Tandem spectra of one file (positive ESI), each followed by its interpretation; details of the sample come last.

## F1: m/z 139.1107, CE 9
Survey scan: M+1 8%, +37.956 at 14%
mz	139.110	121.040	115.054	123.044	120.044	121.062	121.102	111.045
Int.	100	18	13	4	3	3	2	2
Ion formula probably C9H15O+. It comes off at 3.6 min.

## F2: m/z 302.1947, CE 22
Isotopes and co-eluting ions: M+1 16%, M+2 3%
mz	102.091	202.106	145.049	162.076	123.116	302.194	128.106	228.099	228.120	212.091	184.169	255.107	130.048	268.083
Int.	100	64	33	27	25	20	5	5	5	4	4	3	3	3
[M+H]+ of C15H27NO5; best candidate, uncertain: CC1(C)CC(O)CC(C)(C)N1CCOC(=O)CCC(=O)O. Confidence 0.57. It comes off at 4.2 min.
Annotated peaks: 302.194: C15H28NO5+ (precursor) | 202.106: C9H16NO4+ | 162.076: C6H12NO4+ | 145.049: C6H9O4+ | 128.106: C7H14NO+ | 123.116: C9H15+ | 102.091: C5H12NO+
Possible structures for C15H27NO5 [M+H]+ (probability): CC1(C)CC(O)CC(C)(C)N1CCOC(=O)CCC(=O)O (57%) | CC1(C)CC(OC(=O)CCC(=O)O)CC(C)(C)N1CCO (5%) | other (38%)

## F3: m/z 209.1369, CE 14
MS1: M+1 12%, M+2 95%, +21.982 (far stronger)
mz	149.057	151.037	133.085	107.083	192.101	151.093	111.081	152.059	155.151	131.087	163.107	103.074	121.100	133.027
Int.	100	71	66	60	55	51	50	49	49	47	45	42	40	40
Ion formula probably C9H21O5+. This scan alone may not settle the call. Some main peaks are unassigned, so the spectrum may be mixed. It comes off at 4.1 min.

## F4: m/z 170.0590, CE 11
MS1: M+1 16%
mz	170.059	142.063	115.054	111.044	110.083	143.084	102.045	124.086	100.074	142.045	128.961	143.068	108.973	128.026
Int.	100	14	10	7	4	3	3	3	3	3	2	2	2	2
C11H8NO+; most likely C11H7NO as [M+H]+. No structure assigned. It comes off at 3.7 min.

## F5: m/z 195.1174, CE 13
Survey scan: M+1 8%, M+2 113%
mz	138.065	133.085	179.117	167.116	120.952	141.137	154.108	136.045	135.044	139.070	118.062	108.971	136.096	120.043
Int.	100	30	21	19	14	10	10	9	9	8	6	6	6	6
No confident match or formula. It comes off at 3.1 min.

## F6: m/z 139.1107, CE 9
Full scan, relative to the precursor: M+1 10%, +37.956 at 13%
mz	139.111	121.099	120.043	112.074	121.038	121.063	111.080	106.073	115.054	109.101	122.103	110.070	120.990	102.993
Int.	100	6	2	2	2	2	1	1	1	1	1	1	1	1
The ion is C9H15O+. It comes off at 2.9 min.

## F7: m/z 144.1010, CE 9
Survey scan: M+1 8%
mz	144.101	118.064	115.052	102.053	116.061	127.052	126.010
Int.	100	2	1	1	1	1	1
The ion is C7H14NO2+. This scan alone may not settle the call. It comes off at 3.2 min.

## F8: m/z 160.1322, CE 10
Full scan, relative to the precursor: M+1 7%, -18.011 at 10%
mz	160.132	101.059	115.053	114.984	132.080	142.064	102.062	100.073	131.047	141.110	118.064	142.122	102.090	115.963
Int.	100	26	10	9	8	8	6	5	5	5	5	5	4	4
The ion is C8H18NO2+. It comes off at 3.2 min.

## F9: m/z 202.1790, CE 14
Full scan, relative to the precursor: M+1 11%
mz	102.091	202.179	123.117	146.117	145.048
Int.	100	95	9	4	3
Likely 4-Hydroxy-1-(2-hydroxyethyl)-2,2,6,6-tetramethylpiperidine, CC1(C)CC(O)CC(C)(C)N1CCO (C11H23NO2, [M+H]+). Likely class: Piperidines. Confidence 0.71. It comes off at 3.2 min.
Annotated peaks: 202.179: C11H24NO2+ (precursor) | 146.117: C7H16NO2+ (C4H8 lost) | 123.117: C9H15+ (C2H9NO2 lost) | 102.091: C5H12NO+
Possible structures for C11H23NO2 [M+H]+ (probability): 4-Hydroxy-1-(2-hydroxyethyl)-2,2,6,6-tetramethylpiperidine, CC1(C)CC(O)CC(C)(C)N1CCO (71%) | 1-(2-hydroxyethyl)-2,2,5,6-tetramethylpiperidin-4-ol, CC1C(O)CC(C)(C)N(CCO)C1C (3%) | other (26%)

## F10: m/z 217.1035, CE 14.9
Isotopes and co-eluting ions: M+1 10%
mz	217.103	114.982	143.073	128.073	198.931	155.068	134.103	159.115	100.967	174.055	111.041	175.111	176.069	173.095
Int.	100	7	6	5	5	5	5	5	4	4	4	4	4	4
Unknown. It comes off at 3.8 min.

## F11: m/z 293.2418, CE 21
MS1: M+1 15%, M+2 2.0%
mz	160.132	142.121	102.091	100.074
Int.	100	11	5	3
[M+H]+ of C14H32N2O4; best candidate, uncertain: Edetol, CC(O)CN(CCN(CC(C)O)CC(C)O)CC(C)O. Likely class: Organonitrogen compounds. Confidence 0.53. It comes off at 2.9 min.
Annotated peaks: 160.132: C8H18NO2+ | 142.121: C8H16NO+ | 102.091: C5H12NO+
Possible structures for C14H32N2O4 [M+H]+ (probability): Edetol, CC(O)CN(CCN(CC(C)O)CC(C)O)CC(C)O (53%) | other (47%)

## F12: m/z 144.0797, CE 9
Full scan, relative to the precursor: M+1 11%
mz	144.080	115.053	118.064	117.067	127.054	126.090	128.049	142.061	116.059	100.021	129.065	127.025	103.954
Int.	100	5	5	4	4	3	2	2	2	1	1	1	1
Ion formula probably C10H10N+. This scan alone may not settle the call. Confidence 0.87. It comes off at 3.7 min.
Annotated peaks: 144.080: C10H10N+ (precursor) | 128.049: C9H6N+ (CH4 lost) | 127.054: C10H7+ (NH3 lost) | 118.064: C8H8N+ (C2H2 lost) | 115.053: C9H7+ (CH3N lost)

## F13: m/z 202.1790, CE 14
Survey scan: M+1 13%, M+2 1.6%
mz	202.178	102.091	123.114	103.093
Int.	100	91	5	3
Likely 4-Hydroxy-1-(2-hydroxyethyl)-2,2,6,6-tetramethylpiperidine, CC1(C)CC(O)CC(C)(C)N1CCO (C11H23NO2, [M+H]+). Confidence 0.71. It comes off at 4.0 min.
Annotated peaks: 202.178: C11H24NO2+ (precursor) | 102.091: C5H12NO+
Possible structures for C11H23NO2 [M+H]+ (probability): 4-Hydroxy-1-(2-hydroxyethyl)-2,2,6,6-tetramethylpiperidine, CC1(C)CC(O)CC(C)(C)N1CCO (71%) | 1-(2-hydroxyethyl)-2,2,5,6-tetramethylpiperidin-4-ol, CC1C(O)CC(C)(C)N(CCO)C1C (3%) | other (26%)

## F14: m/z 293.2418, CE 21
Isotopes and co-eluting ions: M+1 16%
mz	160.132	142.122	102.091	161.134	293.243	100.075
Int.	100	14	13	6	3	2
[M+H]+ of C14H32N2O4; best candidate, uncertain: Edetol, CC(O)CN(CCN(CC(C)O)CC(C)O)CC(C)O. Likely class: Organonitrogen compounds. Confidence 0.53. It comes off at 3.6 min.
Annotated peaks: 293.243: C14H33N2O4+ (precursor) | 160.132: C8H18NO2+ | 142.122: C8H16NO+ | 102.091: C5H12NO+
Possible structures for C14H32N2O4 [M+H]+ (probability): Edetol, CC(O)CN(CCN(CC(C)O)CC(C)O)CC(C)O (53%) | other (47%)

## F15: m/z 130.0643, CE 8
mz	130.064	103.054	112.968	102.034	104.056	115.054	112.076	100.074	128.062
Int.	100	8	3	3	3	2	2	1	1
C9H8N+; most likely C9H7N as [M+H]+. No structure assigned. This scan alone may not settle the call. Confidence 0.89. The spectrum may be mixed. It comes off at 4.1 min.
Annotated peaks: 130.064: C9H8N+ (precursor) | 103.054: C8H7+ (HCN lost) | 102.034: C7H4N+ (C2H4 lost)
Possible structures for C9H7N [M+H]+ (probability): Isoquinoline, c1ccc2cnccc2c1 (30%) | Quinoline, c1ccc2ncccc2c1 (3%) | other (67%)

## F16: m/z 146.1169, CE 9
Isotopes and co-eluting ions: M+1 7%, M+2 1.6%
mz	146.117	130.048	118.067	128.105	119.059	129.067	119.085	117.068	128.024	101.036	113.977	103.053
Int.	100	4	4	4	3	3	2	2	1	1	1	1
Ion formula probably C7H16NO2+. It comes off at 3.0 min.

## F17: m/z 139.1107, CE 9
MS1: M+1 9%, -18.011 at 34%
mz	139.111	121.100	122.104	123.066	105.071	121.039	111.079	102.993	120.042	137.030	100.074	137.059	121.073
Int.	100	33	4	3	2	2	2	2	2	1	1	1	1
The ion is C9H15O+. This scan alone may not settle the call. Confidence 0.94. It comes off at 4.1 min.
Annotated peaks: 139.111: C9H15O+ (precursor) | 121.100: C9H13+ (H2O lost) | 111.079: C7H11O+ (C2H4 lost)
Possible structures for C9H14O [M+H]+ (probability): CC(=O)C1CC=C(C)CC1 (9%) | 1-(2,5-dimethylcyclopenten-1-yl)ethanone, CC(=O)C1=C(C)CCC1C (3%) | other (88%)

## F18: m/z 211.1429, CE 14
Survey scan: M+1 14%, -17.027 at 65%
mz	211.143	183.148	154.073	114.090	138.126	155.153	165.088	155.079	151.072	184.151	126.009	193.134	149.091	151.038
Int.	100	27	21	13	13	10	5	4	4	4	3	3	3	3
[M+H]+ of C11H18N2O2; a weak lead is Cyclo(proline-leucine), CC(C)CC1NC(=O)C2CCCN2C1=O or something close to it. Likely class: Carboxylic acids and derivatives. Confidence 0.57. It comes off at 3.9 min.
Annotated peaks: 211.143: C11H19N2O2+ (precursor) | 183.148: C10H19N2O+ (CO lost) | 155.153: C9H19N2+ (C2O2 lost) | 154.073: C7H10N2O2+• | 138.126: C9H16N+ (C2H3NO2 lost) | 114.090: C6H12NO+ (C5H7NO lost)
Possible structures for C11H18N2O2 [M+H]+ (probability): Cyclo(proline-leucine), CC(C)CC1NC(=O)C2CCCN2C1=O (57%) | other (43%)

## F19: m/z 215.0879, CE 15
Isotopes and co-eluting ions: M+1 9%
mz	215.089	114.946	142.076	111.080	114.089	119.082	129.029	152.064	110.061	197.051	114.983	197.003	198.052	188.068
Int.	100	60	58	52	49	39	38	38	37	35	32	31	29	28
Unassigned. It comes off at 4.2 min.

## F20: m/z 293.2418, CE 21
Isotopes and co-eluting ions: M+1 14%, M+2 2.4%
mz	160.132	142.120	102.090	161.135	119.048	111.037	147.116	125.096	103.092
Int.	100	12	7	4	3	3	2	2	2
[M+H]+ of C14H32N2O4; best candidate, uncertain: Edetol, CC(O)CN(CCN(CC(C)O)CC(C)O)CC(C)O. Likely class: Organonitrogen compounds. Confidence 0.53. It comes off at 3.9 min.
Annotated peaks: 160.132: C8H18NO2+ | 102.090: C5H12NO+
Possible structures for C14H32N2O4 [M+H]+ (probability): Edetol, CC(O)CN(CCN(CC(C)O)CC(C)O)CC(C)O (53%) | other (47%)

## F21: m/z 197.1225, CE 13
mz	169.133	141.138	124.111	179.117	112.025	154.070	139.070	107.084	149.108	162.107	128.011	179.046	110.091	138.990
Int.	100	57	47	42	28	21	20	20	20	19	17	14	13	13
Fragments with one fitting formula: 124.111 C8H14N+. It comes off at 2.9 min.

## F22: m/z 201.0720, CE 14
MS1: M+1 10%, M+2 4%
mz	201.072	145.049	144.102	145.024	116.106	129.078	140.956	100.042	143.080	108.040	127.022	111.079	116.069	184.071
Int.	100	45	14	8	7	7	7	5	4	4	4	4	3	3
Fragments with one fitting formula: 143.080 C6H11N2O2+. It comes off at 2.9 min.

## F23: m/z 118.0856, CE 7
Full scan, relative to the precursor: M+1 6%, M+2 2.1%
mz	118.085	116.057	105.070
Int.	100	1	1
Ion formula probably C5H12NO2+. It comes off at 3.1 min.

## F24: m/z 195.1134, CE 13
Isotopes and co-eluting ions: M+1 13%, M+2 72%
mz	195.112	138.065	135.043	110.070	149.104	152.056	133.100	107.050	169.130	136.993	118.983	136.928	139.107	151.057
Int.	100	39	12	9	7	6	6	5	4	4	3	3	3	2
Fragments with one fitting formula: 133.100 C10H13+. It comes off at 3.3 min.

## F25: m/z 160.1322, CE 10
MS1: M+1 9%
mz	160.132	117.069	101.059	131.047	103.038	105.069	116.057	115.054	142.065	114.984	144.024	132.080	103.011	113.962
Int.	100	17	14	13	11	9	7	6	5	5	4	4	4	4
Ion formula probably C8H18NO2+. It comes off at 3.8 min.

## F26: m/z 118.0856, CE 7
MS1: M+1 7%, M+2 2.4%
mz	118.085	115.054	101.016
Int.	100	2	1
The ion is C5H12NO2+. This scan alone may not settle the call. It comes off at 3.7 min.

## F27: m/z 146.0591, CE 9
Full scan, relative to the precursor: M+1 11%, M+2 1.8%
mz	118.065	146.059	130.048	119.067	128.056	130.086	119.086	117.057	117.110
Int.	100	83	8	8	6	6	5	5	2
The ion is C9H8NO+. This scan alone may not settle the call. Confidence 0.97. It comes off at 3.7 min.
Annotated peaks: 146.059: C9H8NO+ (precursor) | 118.065: C8H8N+ (CO lost)

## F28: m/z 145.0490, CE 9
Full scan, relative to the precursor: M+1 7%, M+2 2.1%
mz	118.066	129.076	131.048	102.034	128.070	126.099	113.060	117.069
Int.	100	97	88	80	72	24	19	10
Ion formula probably C6H9O4+. It comes off at 2.8 min.

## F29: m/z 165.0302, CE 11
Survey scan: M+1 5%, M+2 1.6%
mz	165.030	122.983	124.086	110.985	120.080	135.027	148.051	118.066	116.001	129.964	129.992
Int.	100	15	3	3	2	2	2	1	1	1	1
Neutral losses: C3H6 to 122.983. Ranked ion formulas (unconfirmed): C5H10O4P+ 0.42. It comes off at 3.1 min.

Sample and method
Organism: Homo sapiens
Acquired on: Agilent 6550 QTOF
Run details: method: RPLC positive mode; material: follicular fluid; fertility status: Control; sample source: Follicular fluid
Dataset: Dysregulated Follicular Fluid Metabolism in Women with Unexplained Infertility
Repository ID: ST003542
